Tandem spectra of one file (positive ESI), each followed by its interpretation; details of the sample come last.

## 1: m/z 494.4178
100.967 -- 70
109.098 -- 75
129.093 -- 72 <C7H13O2+>
159.102 -- 55 <C8H15O3+>
168.097 -- 82
170.078 -- 64
182.117 -- 82 <C10H16NO2+>
203.181 -- 58 <C15H23+>
213.147 -- 167 <C12H21O3+>
213.191 -- 102
214.149 -- 64
238.178 -- 1000 <C14H24NO2+>
239.179 -- 252
240.192 -- 81
256.139 -- 110
256.187 -- 119
257.192 -- 119 <C18H25O+>
283.730 -- 62
475.384 -- 85
476.346 -- 63
476.399 -- 101
492.358 -- 58
-> Tentative composition C30H56NO4+. (p = 0.57). RT 8.9 min.

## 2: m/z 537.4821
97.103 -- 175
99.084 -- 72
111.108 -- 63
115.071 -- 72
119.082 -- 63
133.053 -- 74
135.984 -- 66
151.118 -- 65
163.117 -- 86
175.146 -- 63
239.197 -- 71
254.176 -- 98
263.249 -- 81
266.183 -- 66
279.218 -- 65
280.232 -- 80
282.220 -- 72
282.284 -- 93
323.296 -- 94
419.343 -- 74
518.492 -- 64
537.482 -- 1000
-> Low-mass fragments fit 97.103 C7H13+. RT 9.4 min.

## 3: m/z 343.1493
105.028 -- 253
159.062 -- 98
163.077 -- 1000 <C10H11O2+ (*CC(C)OC(=O)c1ccccc1)>
163.797 -- 49
164.079 -- 124
273.219 -- 104
309.256 -- 91
326.189 -- 120
341.252 -- 104
341.285 -- 84
-> [M+H]+ of C20H22O5, probably Di(propylene glycol) dibenzoate, CC(COCC(C)OC(=O)c1ccccc1)OC(=O)c1ccccc1. A better scan would help confirm this. (p = 0.76). RT 9.3 min.
Structure candidates for C20H22O5 [M+H]+, most likely first: Di(propylene glycol) dibenzoate, CC(COCC(C)OC(=O)c1ccccc1)OC(=O)c1ccccc1, p=76% | 3-(3-benzoyloxypropoxy)propyl benzoate, O=C(OCCCOCCCOC(=O)c1ccccc1)c1ccccc1, p=4% | 2-(2-benzoyloxypropoxy)propyl benzoate, CC(COC(=O)c1ccccc1)OCC(C)OC(=O)c1ccccc1, p=3% | none of these, p=17%

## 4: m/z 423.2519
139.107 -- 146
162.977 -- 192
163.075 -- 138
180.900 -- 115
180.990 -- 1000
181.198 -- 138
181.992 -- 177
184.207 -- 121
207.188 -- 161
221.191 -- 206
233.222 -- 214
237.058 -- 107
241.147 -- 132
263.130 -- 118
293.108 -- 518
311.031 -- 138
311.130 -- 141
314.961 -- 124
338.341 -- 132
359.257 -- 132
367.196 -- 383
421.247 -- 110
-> Tentative composition C20H40O7P+. A better scan would help confirm this. RT 9.4 min.

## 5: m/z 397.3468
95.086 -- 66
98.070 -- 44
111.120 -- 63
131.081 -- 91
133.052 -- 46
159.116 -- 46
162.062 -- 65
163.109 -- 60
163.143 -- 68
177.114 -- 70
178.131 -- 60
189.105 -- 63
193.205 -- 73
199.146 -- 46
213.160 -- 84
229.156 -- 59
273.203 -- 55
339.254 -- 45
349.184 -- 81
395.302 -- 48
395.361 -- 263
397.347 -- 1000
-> Tentative composition C28H45O+. A better scan would help confirm this. RT 9.4 min.

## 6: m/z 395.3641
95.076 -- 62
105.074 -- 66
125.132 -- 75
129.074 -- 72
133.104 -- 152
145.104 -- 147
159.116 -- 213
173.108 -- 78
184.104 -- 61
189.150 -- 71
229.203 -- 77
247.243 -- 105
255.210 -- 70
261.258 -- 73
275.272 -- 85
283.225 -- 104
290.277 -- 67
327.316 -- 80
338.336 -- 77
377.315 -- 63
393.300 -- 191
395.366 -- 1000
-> Tentative composition C29H47+. A better scan would help confirm this. RT 9.1 min.

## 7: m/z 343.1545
105.032 -- 258 <C7H5O+ benzoyl>
129.094 -- 70
163.074 -- 1000 <C10H11O2+ (*CC(C)OC(=O)c1ccccc1)>
164.005 -- 42
188.951 -- 86
284.131 -- 118
285.299 -- 79
323.229 -- 63
341.194 -- 97
341.293 -- 95
-> [M+H]+ of C20H22O5, probably Di(propylene glycol) dibenzoate, CC(COCC(C)OC(=O)c1ccccc1)OC(=O)c1ccccc1. (p = 0.76). RT 9.3 min.
Structure candidates for C20H22O5 [M+H]+, most likely first: Di(propylene glycol) dibenzoate, CC(COCC(C)OC(=O)c1ccccc1)OC(=O)c1ccccc1, p=76% | none of these, p=24%

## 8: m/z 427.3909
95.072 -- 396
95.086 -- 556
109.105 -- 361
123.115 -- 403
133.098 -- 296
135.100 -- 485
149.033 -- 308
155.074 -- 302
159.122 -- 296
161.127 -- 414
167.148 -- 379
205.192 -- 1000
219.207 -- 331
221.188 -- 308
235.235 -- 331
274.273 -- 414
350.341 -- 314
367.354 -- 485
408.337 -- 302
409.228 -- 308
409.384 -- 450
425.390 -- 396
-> Tentative composition C30H51O+. Much of the strong signal is not assigned to this ion. RT 9.2 min.

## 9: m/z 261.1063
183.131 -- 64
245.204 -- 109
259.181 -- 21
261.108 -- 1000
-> Tentative composition C13H18NaO4+. Another ion of the same compound would help confirm this. RT 9.4 min.

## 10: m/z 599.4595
168.119 -- 50
184.136 -- 51
224.152 -- 47
225.122 -- 50
285.201 -- 56
295.186 -- 212
296.144 -- 59
299.246 -- 49
313.278 -- 52
317.171 -- 321 <C19H25O4+>
321.240 -- 47 <C20H33O3+>
340.226 -- 69
349.295 -- 46 <C19H41O5+>
357.754 -- 44
411.360 -- 1000 <C29H47O+>
412.363 -- 292
413.199 -- 51
414.378 -- 47
584.469 -- 54
597.388 -- 69
597.455 -- 175
599.459 -- 132
-> Tentative composition C38H63O5+. A better scan would help confirm this. (p = 0.71). RT 9.2 min.
Structure candidates for C38H62O5 [M+H]+, most likely first: CCC(CCC(C)C1CCC2C3C(=O)C=C4CC(OC(=O)CCCCCCCC(=O)O)CCC4(C)C3CCC12C)C(C)C (in silico), p=10% | none of these, p=90%

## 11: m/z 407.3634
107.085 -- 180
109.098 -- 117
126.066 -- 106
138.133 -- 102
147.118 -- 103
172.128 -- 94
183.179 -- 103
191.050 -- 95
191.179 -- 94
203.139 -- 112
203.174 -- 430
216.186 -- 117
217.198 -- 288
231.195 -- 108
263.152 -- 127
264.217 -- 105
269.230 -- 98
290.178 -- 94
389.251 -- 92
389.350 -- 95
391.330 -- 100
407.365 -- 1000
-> Tentative composition C30H47+. A better scan would help confirm this. Much of the strong signal is not assigned to this ion. RT 8.9 min.

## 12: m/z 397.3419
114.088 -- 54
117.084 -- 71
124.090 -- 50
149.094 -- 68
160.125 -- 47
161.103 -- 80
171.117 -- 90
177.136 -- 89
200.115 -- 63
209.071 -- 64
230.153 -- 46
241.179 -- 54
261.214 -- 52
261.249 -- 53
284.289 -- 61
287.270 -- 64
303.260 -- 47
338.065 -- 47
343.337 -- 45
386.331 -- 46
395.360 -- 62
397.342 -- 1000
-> Tentative composition C28H45O+. A better scan would help confirm this. RT 9.4 min.

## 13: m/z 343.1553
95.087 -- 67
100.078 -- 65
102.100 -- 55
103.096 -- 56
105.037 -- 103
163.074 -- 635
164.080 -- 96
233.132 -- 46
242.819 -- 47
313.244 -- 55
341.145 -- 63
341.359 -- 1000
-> Tentative composition C20H23O5+. A better scan would help confirm this. Much of the strong signal is not assigned to this ion. RT 8.9 min.

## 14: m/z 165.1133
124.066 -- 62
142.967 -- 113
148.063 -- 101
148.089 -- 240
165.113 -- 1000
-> Tentative composition C8H13N4+. A better scan would help confirm this. RT 9.9 min.

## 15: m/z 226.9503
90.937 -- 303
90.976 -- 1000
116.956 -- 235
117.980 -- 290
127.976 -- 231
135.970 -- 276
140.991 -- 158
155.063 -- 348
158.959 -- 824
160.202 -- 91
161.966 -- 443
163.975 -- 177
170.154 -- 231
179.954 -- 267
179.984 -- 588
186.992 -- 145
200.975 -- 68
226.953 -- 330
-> Reads as inorganic or metal-containing ion. A better scan would help confirm this. (p = 0.77). RT 9.9 min.

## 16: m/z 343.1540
106.037 -- 100
132.967 -- 155
163.074 -- 1000 <C10H11O2+>
177.124 -- 119
271.166 -- 76 <C18H23O2+ loss of C2O3>
283.136 -- 110 <C18H19O3+ loss of C2H4O2>
340.207 -- 105
341.007 -- 81
341.178 -- 81
341.238 -- 98
341.268 -- 155
-> [M+H]+ of C20H22O5; best candidate, uncertain: Di(propylene glycol) dibenzoate, CC(COCC(C)OC(=O)c1ccccc1)OC(=O)c1ccccc1. Class: Benzene and substituted derivatives. A better scan would help confirm this. (p = 0.57). RT 9.9 min.
Structure candidates for C20H22O5 [M+H]+, most likely first: Di(propylene glycol) dibenzoate, CC(COCC(C)OC(=O)c1ccccc1)OC(=O)c1ccccc1, p=57% | 2-(2-benzoyloxypropoxy)propyl benzoate, CC(COC(=O)c1ccccc1)OCC(C)OC(=O)c1ccccc1, p=10% | 3-(3-benzoyloxypropoxy)propyl benzoate, O=C(OCCCOCCCOC(=O)c1ccccc1)c1ccccc1, p=9% | 2-(1-benzoyloxypropan-2-yloxy)propyl benzoate, CC(COC(=O)c1ccccc1)OC(C)COC(=O)c1ccccc1, p=8% | none of these, p=16%

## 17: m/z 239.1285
83.106 -- 97
144.983 -- 108
152.097 -- 140
163.044 -- 102
163.074 -- 1000 <C10H11O2+ loss of C3H8O2>
164.067 -- 137
-> Ion C13H19O4+, likely [M+H]+ of C13H18O4; structure open. Class: Benzene and substituted derivatives. A better scan would help confirm this. (p = 0.92). RT 8.9 min.
Structure candidates for C13H18O4 [M+H]+, most likely first: 1-(2-hydroxypropoxy)propan-2-yl benzoate, CC(O)COCC(C)OC(=O)c1ccccc1, p=30% | 3-(3-hydroxypropoxy)propyl benzoate, O=C(OCCCOCCCO)c1ccccc1, p=11% | 2-(2-hydroxypropoxy)propyl benzoate, CC(O)COC(C)COC(=O)c1ccccc1, p=5% | 1-(1-hydroxypropan-2-yloxy)propan-2-yl benzoate, CC(CO)OCC(C)OC(=O)c1ccccc1, p=5% | 2-(1-hydroxypropan-2-yloxy)propyl benzoate, CC(CO)OC(C)COC(=O)c1ccccc1, p=3% | none of these, p=46%

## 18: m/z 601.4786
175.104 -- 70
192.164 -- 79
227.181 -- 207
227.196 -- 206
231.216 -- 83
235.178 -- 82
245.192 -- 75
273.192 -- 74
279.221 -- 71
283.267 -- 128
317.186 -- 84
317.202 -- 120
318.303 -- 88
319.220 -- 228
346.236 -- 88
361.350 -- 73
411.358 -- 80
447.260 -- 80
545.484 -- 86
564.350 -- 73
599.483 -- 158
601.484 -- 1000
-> Tentative composition C36H66NaO5+. Another ion of the same compound would help confirm this. RT 9.5 min.

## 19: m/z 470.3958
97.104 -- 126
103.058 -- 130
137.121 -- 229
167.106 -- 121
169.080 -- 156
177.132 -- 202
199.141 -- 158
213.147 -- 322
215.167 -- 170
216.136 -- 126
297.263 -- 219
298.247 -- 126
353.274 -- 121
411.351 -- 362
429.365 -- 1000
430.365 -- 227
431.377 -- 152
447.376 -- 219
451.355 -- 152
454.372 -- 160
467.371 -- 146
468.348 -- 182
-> Not annotated. RT 8.8 min.

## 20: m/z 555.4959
97.101 -- 119 <C7H13+>
105.070 -- 94 <C8H9+>
111.113 -- 317
153.161 -- 107
165.121 -- 82
169.121 -- 102 <C10H17O2+>
179.141 -- 156
185.160 -- 89
221.173 -- 79 <C11H25O4+>
238.142 -- 85
245.218 -- 306
263.234 -- 468 <C18H31O+>
278.207 -- 102
281.200 -- 86
281.246 -- 1000 <C18H33O2+>
282.250 -- 154
299.252 -- 923
300.262 -- 138
380.361 -- 198
537.490 -- 665 <C34H65O4+ loss of H2O>
538.494 -- 182
553.454 -- 93
-> Tentative composition C34H67O5+. (p = 0.86). RT 9.4 min.

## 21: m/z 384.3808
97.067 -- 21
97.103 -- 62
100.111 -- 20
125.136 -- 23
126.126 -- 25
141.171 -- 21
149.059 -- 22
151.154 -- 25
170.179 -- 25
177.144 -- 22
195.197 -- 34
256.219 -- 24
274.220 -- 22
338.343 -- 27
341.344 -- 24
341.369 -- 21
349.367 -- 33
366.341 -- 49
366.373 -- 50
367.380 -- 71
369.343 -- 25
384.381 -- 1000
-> Tentative composition C24H50NO2+. RT 8.9 min.

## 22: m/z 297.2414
81.073 -- 115
95.089 -- 129
98.102 -- 174
109.090 -- 115
117.085 -- 136
123.116 -- 233 <C9H15+>
125.134 -- 100 <C9H17+>
135.117 -- 190 <C10H15+>
151.097 -- 152
151.114 -- 140
174.134 -- 174
183.139 -- 1000 <C11H19O2+>
184.148 -- 111
189.116 -- 111
243.217 -- 102
251.237 -- 149 <C17H31O+ loss of CH2O2>
262.221 -- 106
274.081 -- 104
279.229 -- 742 <C18H31O2+ loss of H2O>
280.212 -- 186
295.154 -- 131
295.230 -- 170
-> Tentative composition C18H33O3+. Class: Fatty Acyls. (p = 0.87). RT 9.5 min.

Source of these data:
Source given for the study: environmental samples
Instrument: maXis
Sample: setting: semi-arid steppe facility; treatment: cadaver decomposition; material: soil swab near human cadaver; method: reverse phase C18, positive ESI, maXis II
Study: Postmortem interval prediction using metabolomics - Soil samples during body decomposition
